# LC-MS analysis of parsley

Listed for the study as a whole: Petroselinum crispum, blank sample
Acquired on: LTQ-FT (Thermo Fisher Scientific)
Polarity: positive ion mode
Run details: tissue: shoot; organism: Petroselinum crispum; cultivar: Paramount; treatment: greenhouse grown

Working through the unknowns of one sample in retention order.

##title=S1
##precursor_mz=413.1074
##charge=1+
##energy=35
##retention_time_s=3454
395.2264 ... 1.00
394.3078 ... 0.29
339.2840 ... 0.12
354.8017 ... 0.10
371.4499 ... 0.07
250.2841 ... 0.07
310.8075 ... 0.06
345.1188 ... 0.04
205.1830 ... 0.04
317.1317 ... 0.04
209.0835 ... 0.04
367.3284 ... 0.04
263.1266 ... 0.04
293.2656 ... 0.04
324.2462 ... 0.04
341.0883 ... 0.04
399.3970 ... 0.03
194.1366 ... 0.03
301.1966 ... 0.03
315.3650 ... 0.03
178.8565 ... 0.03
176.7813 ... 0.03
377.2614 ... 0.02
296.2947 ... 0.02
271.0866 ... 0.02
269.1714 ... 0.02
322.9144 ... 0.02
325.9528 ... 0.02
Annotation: Tentative composition C18H21O11+. Another ion of the same compound would help confirm this. Much of the strong signal is not assigned to this ion.

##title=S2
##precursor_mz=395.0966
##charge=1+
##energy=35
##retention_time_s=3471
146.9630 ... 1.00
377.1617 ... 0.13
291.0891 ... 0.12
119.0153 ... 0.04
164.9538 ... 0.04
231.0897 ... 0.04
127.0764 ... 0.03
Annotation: The ion is C18H19O10+. This scan alone may not settle the call. Much of the strong signal is not assigned to this ion.

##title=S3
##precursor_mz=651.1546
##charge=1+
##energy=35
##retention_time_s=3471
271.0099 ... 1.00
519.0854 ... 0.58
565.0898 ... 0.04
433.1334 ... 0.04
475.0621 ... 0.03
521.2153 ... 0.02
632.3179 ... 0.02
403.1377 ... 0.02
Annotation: The ion is C29H31O17+. This scan alone may not settle the call.

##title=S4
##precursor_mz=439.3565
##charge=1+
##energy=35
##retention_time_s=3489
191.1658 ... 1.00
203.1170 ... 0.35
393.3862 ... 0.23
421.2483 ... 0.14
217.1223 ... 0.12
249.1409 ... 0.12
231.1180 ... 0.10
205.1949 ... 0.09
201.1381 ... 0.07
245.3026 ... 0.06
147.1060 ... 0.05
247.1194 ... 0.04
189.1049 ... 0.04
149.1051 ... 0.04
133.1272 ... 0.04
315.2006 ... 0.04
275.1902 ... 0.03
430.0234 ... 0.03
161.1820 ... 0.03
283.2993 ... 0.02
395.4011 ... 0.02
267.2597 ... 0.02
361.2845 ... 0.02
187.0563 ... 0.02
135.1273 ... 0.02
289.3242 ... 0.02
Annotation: Tentative composition C30H47O2+. This scan alone may not settle the call. Much of the strong signal is not assigned to this ion.

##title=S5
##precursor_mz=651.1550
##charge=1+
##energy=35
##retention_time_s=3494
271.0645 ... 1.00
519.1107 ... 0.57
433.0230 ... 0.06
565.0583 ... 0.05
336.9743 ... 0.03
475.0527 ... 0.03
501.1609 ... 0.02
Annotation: The ion is C29H31O17+. This scan alone may not settle the call.

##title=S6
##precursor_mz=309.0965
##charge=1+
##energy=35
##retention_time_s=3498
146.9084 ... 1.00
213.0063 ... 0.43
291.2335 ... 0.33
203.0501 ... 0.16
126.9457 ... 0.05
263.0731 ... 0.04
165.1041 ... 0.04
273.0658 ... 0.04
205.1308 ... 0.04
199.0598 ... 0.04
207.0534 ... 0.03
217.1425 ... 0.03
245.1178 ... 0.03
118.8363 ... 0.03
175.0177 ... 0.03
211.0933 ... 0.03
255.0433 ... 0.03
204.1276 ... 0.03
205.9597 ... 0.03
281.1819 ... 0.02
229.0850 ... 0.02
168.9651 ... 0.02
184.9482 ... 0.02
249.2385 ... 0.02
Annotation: Tentative composition C15H17O7+. This scan alone may not settle the call. Much of the strong signal is not assigned to this ion.

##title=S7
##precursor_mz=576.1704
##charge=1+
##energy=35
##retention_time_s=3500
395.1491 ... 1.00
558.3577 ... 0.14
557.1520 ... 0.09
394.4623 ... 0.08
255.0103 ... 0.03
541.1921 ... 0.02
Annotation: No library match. Formula candidates: C27H30NO13+ (46% of fragment height).

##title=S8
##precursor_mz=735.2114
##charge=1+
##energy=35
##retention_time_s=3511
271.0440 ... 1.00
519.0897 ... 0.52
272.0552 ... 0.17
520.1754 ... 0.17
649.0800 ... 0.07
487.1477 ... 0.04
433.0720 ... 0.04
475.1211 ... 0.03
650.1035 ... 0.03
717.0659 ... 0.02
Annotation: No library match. Formula candidates: C28H40N4O17P+ (86% of fragment height).

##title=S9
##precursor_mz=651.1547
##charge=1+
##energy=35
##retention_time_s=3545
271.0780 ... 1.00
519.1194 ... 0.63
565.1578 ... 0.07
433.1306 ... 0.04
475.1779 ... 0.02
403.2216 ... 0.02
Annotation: The ion is C29H31O17+. This scan alone may not settle the call.

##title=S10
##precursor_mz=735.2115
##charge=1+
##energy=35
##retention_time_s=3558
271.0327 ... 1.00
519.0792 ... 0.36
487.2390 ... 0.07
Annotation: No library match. Formula candidates: C28H40N4O17P+ (91% of fragment height).

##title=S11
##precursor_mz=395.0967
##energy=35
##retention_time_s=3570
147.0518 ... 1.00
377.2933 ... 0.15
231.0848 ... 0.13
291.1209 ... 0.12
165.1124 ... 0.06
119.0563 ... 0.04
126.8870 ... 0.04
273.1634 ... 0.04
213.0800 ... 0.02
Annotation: The ion is C18H19O10+. This scan alone may not settle the call. Much of the strong signal is not assigned to this ion.

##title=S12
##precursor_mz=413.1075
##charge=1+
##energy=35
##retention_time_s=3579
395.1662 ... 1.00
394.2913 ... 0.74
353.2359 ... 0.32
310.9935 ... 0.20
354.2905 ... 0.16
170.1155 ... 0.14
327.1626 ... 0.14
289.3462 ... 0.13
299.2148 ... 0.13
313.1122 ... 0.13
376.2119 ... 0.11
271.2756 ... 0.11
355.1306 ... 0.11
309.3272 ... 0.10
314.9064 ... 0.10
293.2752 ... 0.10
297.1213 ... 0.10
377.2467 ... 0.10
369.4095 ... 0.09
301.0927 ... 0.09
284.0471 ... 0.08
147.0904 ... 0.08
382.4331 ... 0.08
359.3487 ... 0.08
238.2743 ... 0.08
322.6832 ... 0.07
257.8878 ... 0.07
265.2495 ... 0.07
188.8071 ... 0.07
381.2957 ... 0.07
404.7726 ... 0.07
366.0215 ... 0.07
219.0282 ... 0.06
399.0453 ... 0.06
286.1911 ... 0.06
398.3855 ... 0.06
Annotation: Tentative composition C18H21O11+. Another ion of the same compound would help confirm this. Much of the strong signal is not assigned to this ion.

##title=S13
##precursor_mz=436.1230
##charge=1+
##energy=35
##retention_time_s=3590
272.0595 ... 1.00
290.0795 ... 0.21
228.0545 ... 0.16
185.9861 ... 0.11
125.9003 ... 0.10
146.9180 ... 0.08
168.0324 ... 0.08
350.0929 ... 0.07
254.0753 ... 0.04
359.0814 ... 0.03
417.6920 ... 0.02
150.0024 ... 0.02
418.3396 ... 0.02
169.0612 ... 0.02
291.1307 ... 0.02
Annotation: Tentative composition C20H22NO10+. Another ion of the same compound would help confirm this.

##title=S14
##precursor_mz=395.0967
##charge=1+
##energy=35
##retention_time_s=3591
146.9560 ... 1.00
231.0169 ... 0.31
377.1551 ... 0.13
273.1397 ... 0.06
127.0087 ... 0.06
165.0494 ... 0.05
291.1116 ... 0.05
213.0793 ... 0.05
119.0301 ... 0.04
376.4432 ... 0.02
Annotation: The ion is C18H19O10+. This scan alone may not settle the call. Much of the strong signal is not assigned to this ion.

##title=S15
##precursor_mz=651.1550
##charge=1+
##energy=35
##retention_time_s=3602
271.0442 ... 1.00 C11H11O8+
519.1396 ... 0.57
565.1017 ... 0.06
433.0682 ... 0.06
475.1481 ... 0.03
Annotation: The ion is C29H31O17+. This scan alone may not settle the call. (p = 0.98)

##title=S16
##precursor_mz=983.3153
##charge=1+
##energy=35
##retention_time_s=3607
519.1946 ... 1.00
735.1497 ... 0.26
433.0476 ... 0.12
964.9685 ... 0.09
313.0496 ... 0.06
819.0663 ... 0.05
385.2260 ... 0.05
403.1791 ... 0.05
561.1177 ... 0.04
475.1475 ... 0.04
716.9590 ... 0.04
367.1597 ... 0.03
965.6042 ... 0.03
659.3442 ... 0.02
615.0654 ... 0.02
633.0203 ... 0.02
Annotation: Tentative composition C46H56NaO22+. (p = 0.54)
